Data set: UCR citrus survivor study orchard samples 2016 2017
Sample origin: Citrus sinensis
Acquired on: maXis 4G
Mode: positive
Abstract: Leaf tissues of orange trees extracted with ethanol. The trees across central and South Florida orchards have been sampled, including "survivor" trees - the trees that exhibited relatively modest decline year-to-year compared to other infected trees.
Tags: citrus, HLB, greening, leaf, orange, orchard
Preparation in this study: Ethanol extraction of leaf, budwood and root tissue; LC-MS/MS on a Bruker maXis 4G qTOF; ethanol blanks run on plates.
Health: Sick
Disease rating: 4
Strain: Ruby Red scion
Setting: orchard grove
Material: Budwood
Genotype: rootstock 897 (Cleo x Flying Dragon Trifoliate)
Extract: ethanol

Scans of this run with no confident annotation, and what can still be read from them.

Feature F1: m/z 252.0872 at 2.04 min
strong (>30%): 206.0817 [C11H12NO3+ (loss of CH2O2)] 120.0817 [C8H10N+ phenylalanine immonium]
medium (5-30%): 188.0690 [C11H10NO2+ (loss of CH2O2 + H2O)] 252.0852 [C12H14NO5+ (precursor)] 207.0826 146.0607 [C9H8NO+] 234.0773 [C12H12NO4+ (loss of H2O)]
Annotation: [M+H]+ of C12H13NO5, probably n-carboxyacetyl-d-phenylalanine, O=C(O)CC(=O)NC(Cc1ccccc1)C(=O)O. Class: Carboxylic acids and derivatives.
Structure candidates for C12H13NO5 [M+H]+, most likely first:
n-carboxyacetyl-d-phenylalanine, O=C(O)CC(=O)NC(Cc1ccccc1)C(=O)O (73%)
none of these (27%)

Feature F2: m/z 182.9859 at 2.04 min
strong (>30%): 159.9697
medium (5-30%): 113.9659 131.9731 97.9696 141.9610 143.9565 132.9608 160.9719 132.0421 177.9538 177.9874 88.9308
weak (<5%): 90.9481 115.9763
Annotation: Reads as inorganic or metal-containing ion.

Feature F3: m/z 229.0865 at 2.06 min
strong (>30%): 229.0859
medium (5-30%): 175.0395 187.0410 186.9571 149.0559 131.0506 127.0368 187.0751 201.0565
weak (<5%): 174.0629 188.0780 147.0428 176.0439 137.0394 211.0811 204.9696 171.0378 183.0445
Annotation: Likely formula C14H12O3 ([M+H]+, ion C14H13O3+).

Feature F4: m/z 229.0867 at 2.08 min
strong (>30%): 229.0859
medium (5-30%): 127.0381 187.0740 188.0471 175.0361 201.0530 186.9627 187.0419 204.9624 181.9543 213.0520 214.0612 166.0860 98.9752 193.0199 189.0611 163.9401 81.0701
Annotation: Tentative composition C14H13O3+.

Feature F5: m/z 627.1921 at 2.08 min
strong (>30%): 319.0836 [C16H15O7+] 301.0664 245.0815 [C14H13O4+]
medium (5-30%): 273.0804 [C8H17O10+] 153.0204 320.0827 147.0659 [C6H11O4+] 85.0294 [C4H5O2+] 195.0282 [C9H7O5+] 625.1700 137.0632 246.0918 103.0399 [C4H7O3+] 78.0514 193.0494 [C10H9O4+] 319.2440 361.0854 465.1360 [C22H25O11+]
Annotation: [M+H]+ of C28H34O16; a weak lead is COc1cc(C2Oc3cc(O)cc(O)c3C(=O)C2OC2OC(COC3OC(C)C(O)C(O)C3O)C(O)C(O)C2O)ccc1O or something close to it.
Structure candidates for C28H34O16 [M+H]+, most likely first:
COc1cc(C2Oc3cc(O)cc(O)c3C(=O)C2OC2OC(COC3OC(C)C(O)C(O)C3O)C(O)C(O)C2O)ccc1O (28%)
COc1ccc(C2Oc3cc(OC4OC(CO)C(O)C(O)C4OC4OC(C)C(O)C(O)C4O)cc(O)c3C(=O)C2O)cc1O (14%)
COc1ccc(C2Oc3cc(O)cc(O)c3C(=O)C2OC2OC(COC3OC(C)C(O)C(O)C3O)C(O)C(O)C2O)cc1O (4%)
none of these (54%)

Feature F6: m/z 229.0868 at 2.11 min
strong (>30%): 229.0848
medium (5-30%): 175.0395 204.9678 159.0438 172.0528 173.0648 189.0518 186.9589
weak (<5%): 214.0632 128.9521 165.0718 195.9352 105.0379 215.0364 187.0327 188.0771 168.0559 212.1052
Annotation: Tentative composition C14H13O3+.

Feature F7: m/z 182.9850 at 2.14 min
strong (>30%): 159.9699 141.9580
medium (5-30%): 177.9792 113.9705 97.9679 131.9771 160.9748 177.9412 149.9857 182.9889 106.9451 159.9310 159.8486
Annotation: Reads as inorganic or metal-containing ion.

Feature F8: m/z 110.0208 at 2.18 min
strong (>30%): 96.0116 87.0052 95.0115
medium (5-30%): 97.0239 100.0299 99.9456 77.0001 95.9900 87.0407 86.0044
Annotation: Reads as magnesium adduct ion (MgC2H4N3O+). This scan alone may not settle the call.

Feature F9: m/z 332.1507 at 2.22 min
strong (>30%): 149.0600 [C9H9O2+]
medium (5-30%): 150.0576 203.0880 289.0794 167.0770 311.0993 251.0893 [C13H15O5+ (loss of C5H7N)] 285.9035 239.0756 276.9525 309.0699 221.9828 234.9633 288.0009 89.0608 121.0237 140.0628 123.1181 [C9H15+]
Annotation: Tentative composition C18H22NO5+.

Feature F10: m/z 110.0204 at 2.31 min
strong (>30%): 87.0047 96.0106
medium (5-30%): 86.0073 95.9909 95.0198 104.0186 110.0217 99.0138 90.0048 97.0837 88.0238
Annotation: Reads as magnesium adduct ion (MgC2H4N3O+). This scan alone may not settle the call.

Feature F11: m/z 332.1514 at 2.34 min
strong (>30%): 149.0602 [C9H9O2+]
medium (5-30%): 207.0648 [C11H11O4+] 175.0435 151.0429 119.0860 [C9H11+] 127.0368 138.0640 249.0234 301.0688 319.8766
weak (<5%): 177.0586 258.0507 193.0847 [C11H13O3+] 233.1115 264.9139
Annotation: Tentative composition C18H22NO5+. This scan alone may not settle the call.

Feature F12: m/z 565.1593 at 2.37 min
strong (>30%): 207.0665 [C11H11O4+] 565.1537 [C26H29O14+ (precursor)]
medium (5-30%): 313.0813 147.0472 415.0988 [C21H19O9+] 562.2380 379.0832 [C14H19O12+] 208.0726 433.1144 [C21H21O10+] 175.0414 255.0752 177.0536 [C10H9O3+] 501.5730 436.1179 446.1103 337.1081 [C20H17O5+] 315.2362 319.1066
Annotation: [M+H]+ of C26H28O14; a weak lead is Isovitexin 2''-O-arabinoside, O=c1cc(-c2ccc(O)cc2)oc2cc(O)c(C3OC(CO)C(O)C(O)C3OC3OCC(O)C(O)C3O)c(O)c12 or something close to it. This scan alone may not settle the call.

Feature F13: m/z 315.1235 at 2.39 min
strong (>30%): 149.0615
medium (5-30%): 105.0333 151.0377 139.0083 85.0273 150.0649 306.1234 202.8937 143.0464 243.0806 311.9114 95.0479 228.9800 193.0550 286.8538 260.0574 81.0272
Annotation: Tentative composition C18H19O5+. Some main peaks are unassigned, so the spectrum may be mixed.

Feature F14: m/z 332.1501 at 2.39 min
strong (>30%): 149.0599 [C9H9O2+]
medium (5-30%): 287.0789 105.0355 266.9187 255.0143 85.0277 [C4H5O2+] 252.0561 149.0283 205.0524 285.9022 299.8475 311.0845 115.0085 151.0502 145.8979 150.0620 201.1080 211.0399
Annotation: Tentative composition C18H22NO5+.

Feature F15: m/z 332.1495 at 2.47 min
strong (>30%): 149.0598 [C9H9O2+]
medium (5-30%): 105.0333 [C7H5O+] 150.0616 176.0966 135.0431 [C8H7O2+] 267.9837 267.0682 284.8728 151.0646 286.9913 119.0493 [C8H7O+] 194.8586 316.1415 313.1277 309.0706 91.0575 106.9545 242.0769
Annotation: Tentative composition C18H22NO5+.
